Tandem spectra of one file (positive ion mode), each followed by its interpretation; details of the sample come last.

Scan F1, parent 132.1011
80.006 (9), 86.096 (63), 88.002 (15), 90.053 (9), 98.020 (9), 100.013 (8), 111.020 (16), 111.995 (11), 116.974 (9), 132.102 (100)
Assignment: Ion formula C6H14NO2+; adduct and structure open. This scan alone may not settle the call. RT = 8.8 min

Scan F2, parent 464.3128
84.083 (2), 97.064 (2, C6H9O+), 155.010 (3, C3H8O5P+), 292.299 (38, C20H38N+), 293.302 (8), 310.310 (8, C20H40NO+), 390.266 (4), 446.308 (5), 447.306 (2), 464.312 (100, precursor)
Assignment: Ion C23H47NO6P+, likely [M+H]+ of C23H46NO6P; structure open. Estimated probability 0.90. RT = 8.8 min.
Possible structures for C23H46NO6P [M+H]+ (probability): CCCCCC=CCC=CCCCCCCCCNCCOP(=O)(O)OCC(O)CO (in silico): 0.14; other: 0.86

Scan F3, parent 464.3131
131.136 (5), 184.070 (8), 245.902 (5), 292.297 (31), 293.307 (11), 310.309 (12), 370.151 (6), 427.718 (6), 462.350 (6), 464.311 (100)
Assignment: Ion formula C23H47NO6P+; adduct and structure open. This scan alone may not settle the call. RT = 8.9 min

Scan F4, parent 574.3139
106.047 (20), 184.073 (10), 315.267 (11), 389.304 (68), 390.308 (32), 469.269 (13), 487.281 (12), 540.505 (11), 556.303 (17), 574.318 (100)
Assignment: Mass differences fit H2O to 556.303. Formula candidates: C27H48N3O8S+ (score 0.27, explains 74%). RT = 8.9 min

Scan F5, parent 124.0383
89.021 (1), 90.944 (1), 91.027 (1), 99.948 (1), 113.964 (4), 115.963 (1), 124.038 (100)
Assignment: Tentative composition C6H6NO2+. This scan alone may not settle the call. RT = 8.9 min

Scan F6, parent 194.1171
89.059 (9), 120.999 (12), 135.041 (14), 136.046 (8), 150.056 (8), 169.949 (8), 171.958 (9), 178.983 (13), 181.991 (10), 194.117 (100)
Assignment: Tentative composition C11H16NO2+. RT = 8.9 min

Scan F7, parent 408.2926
81.068 (36, C6H9+), 95.083 (16), 121.100 (19, C9H13+), 136.041 (100, C4H10NO2S+), 137.047 (13, C7H7NO2+•), 149.131 (28, C11H17+), 203.178 (22, C15H23+), 391.265 (22, C24H39O2S+), 406.243 (16), 408.290 (73, precursor)
Assignment: Ion C24H42NO2S+, likely [M+H]+ of C24H41NO2S; structure open. Class: Prenol lipids. This scan alone may not settle the call. Estimated probability 0.90. RT = 8.9 min.
Possible structures for C24H41NO2S [M+H]+ (probability): COC(=O)C(N)CSCC=C(C)CCC=C(C)CCC=C(C)CCC=C(C)C: 0.26; COC(=O)C(CS)NCC=C(C)CCC=C(C)CCC=C(C)CCC=C(C)C: 0.04; COC(=O)C(N)CSC(C=C(C)CCC=C(C)C)CC=C(C)CCC=C(C)C: 0.03; other: 0.67

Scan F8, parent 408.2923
81.069 (38, C6H9+), 95.085 (32, C7H11+), 109.100 (21, C8H13+), 121.099 (33, C9H13+), 135.117 (27, C10H15+), 136.040 (100), 137.132 (25, C10H17+), 149.131 (30, C11H17+), 273.257 (18, C20H33+), 408.293 (63, precursor)
Assignment: Ion formula C24H42NO2S+; adduct and structure open. Estimated probability 0.96. RT = 8.9 min

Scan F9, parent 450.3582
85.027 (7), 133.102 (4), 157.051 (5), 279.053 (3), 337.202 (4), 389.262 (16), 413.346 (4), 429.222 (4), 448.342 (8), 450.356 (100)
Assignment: Tentative composition C27H48NO4+. This scan alone may not settle the call. RT = 8.9 min

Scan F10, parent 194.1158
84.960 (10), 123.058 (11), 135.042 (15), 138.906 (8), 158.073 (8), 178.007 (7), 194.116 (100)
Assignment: Ion formula C11H16NO2+; adduct and structure open. This scan alone may not settle the call. RT = 8.9 min

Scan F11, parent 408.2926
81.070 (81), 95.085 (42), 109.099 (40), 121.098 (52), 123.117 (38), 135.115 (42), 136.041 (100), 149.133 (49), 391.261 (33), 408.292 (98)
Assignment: By mass alone: 135.115 C10H15+, 123.117 C9H15+, 95.085 C7H11+, 81.070 C6H9+. RT = 9.0 min

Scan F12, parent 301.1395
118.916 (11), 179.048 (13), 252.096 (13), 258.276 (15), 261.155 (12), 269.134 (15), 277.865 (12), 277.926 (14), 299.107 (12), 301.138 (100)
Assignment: Ion formula C16H22NaO4+; adduct and structure open. This ion alone may not settle the call. Much of the strong signal is not assigned to this ion. RT = 9.0 min

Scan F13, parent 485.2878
85.101 (6, C6H13+), 137.132 (4, C10H17+), 155.007 (5), 313.272 (61, C19H37O3+), 314.277 (16), 341.305 (100, C21H41O3+), 342.307 (30), 449.263 (5, C22H42O7P+), 482.328 (5), 483.318 (5)
Assignment: Likely the lipid LPG 16:0 (C22H45O9P, [M+H]+). Estimated probability 0.74. RT = 9.0 min

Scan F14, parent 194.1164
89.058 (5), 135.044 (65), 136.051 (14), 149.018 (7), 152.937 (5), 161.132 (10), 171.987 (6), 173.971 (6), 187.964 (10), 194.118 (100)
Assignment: Mass differences fit C3H9N to 135.044. Formula candidates: C11H16NO2+ (score 0.35, explains 39%). RT = 9.0 min

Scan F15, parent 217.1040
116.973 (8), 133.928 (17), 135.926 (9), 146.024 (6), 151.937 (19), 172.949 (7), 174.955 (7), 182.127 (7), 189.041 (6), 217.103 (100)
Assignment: Likely inorganic or metal-containing ion. This scan alone may not settle the call. Estimated probability 0.77. RT = 9.0 min

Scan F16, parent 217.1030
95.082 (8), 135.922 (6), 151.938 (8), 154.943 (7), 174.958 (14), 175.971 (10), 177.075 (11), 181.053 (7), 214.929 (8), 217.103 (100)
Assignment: Likely inorganic or metal-containing ion. This scan alone may not settle the call. Estimated probability 0.60. RT = 9.0 min

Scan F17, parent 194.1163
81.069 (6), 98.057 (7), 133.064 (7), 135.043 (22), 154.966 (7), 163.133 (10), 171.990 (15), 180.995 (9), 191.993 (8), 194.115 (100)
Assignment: Tentative composition C11H16NO2+. RT = 9.1 min

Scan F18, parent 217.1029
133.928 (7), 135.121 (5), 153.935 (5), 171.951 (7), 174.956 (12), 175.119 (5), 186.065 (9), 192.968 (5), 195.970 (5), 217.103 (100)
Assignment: Likely inorganic or metal-containing ion. This scan alone may not settle the call. Estimated probability 0.70. RT = 9.1 min

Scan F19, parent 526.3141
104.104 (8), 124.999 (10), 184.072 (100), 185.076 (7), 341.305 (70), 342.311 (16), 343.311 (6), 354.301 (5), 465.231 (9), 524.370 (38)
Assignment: Tentative composition C24H49NO9P+. This scan alone may not settle the call. RT = 9.1 min

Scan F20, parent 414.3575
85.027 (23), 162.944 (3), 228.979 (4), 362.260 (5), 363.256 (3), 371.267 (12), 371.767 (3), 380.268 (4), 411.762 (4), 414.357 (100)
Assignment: Tentative composition C24H48NO4+. RT = 9.2 min

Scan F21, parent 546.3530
86.095 (4), 104.105 (33, C5H14NO+), 146.980 (6, C2H5NaO4P+), 341.304 (7, C21H41O3+), 487.280 (59, C23H45NaO7P+), 488.282 (12), 543.346 (24), 543.849 (19), 544.350 (6), 546.352 (100, precursor)
Assignment: Likely the lipid LPC 18:0 (C26H54NO7P, [M+Na]+). Estimated probability 0.86. RT = 9.2 min

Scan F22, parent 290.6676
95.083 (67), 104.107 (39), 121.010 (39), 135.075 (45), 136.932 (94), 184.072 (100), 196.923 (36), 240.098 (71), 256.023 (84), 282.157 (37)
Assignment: No confident match or formula. RT = 9.2 min

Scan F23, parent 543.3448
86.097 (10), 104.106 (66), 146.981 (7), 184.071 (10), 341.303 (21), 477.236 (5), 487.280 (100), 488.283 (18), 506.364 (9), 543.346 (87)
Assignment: Mass differences fit C4H8 to 487.280. By mass alone: 104.106 C5H14NO+, 86.097 C5H12N+. Possible markers: 104.106 (choline). RT = 9.2 min

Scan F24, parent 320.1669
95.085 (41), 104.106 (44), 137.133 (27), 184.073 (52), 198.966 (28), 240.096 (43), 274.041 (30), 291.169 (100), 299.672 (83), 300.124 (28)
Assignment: By mass alone: 104.106 C5H14NO+, 95.085 C7H11+. Possible markers: 104.106 (choline). RT = 9.2 min

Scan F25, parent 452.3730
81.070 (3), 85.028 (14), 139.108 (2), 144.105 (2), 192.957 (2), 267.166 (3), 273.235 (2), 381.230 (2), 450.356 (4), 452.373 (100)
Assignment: Tentative composition C27H50NO4+. RT = 9.2 min

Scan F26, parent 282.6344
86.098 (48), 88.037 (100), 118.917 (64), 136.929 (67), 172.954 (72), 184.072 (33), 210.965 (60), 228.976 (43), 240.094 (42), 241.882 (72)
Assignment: No confident match or formula. RT = 9.3 min

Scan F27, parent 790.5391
119.084 (13, C9H11+), 184.073 (71, C5H15NO4P+), 341.295 (14), 603.529 (23, C39H71O4+), 617.544 (23, C40H73O4+), 649.517 (100, C43H69O4+), 650.519 (42), 651.530 (20, C43H71O4+), 788.615 (23), 790.534 (72, precursor)
Assignment: Tentative composition C45H77NO8P+. Estimated probability 0.77. RT = 9.3 min

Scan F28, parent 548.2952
104.105 (7, C5H14NO+), 341.304 (24, C21H41O3+), 443.249 (8), 461.263 (48), 462.268 (9), 477.229 (8), 487.280 (15), 545.291 (10), 546.355 (24), 548.295 (100, precursor)
Assignment: Likely the lipid LPS 18:0 (C24H48NO9P, [M+Na]+). Estimated probability 0.83. RT = 9.3 min

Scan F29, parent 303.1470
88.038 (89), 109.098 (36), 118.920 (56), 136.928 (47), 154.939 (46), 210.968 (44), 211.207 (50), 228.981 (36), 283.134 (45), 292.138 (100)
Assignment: By mass alone: 88.038 C3H6NO2+. RT = 9.3 min

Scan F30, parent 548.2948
207.998 (11), 341.304 (15, C21H41O3+), 342.306 (6), 443.252 (5), 461.264 (50), 462.269 (8), 487.275 (13, C23H45NaO7P+), 488.284 (5), 546.353 (17), 548.296 (100, precursor)
Assignment: A weak lead: LPS 18:0, C24H48NO9P, [M+Na]+. Estimated probability 0.61. RT = 9.3 min

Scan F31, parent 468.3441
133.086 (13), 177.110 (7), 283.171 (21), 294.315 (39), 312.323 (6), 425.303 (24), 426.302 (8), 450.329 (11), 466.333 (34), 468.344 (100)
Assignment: By mass alone: 133.086 C6H13O3+. Possible markers: 133.086 (polyethylene glycol unit). RT = 9.4 min

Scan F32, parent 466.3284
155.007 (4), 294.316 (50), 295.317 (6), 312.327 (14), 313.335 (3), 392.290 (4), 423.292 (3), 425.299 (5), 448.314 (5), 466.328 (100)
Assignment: Ion formula C23H49NO6P+; adduct and structure open. This scan alone may not settle the call. RT = 9.4 min

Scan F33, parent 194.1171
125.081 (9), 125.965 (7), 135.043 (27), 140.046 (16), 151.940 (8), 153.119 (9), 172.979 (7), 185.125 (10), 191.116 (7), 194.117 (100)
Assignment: Tentative composition C11H16NO2+. RT = 9.4 min

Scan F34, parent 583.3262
98.982 (13, H4O4P+), 123.116 (18, C9H15+), 155.010 (70, C3H8O5P+), 267.272 (13), 299.142 (42, C22H19O+), 341.257 (15), 341.302 (100, C21H41O3+), 342.305 (22), 565.322 (18), 583.323 (44, precursor)
Assignment: A weak lead: LPI 18:0, C27H53O12P, [M+H-H2O]+. This scan alone may not settle the call. Estimated probability 0.69. RT = 9.4 min

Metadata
Source: Mus musculus
Acquired on: maXis
Health: autism spectrum disorder model
Project: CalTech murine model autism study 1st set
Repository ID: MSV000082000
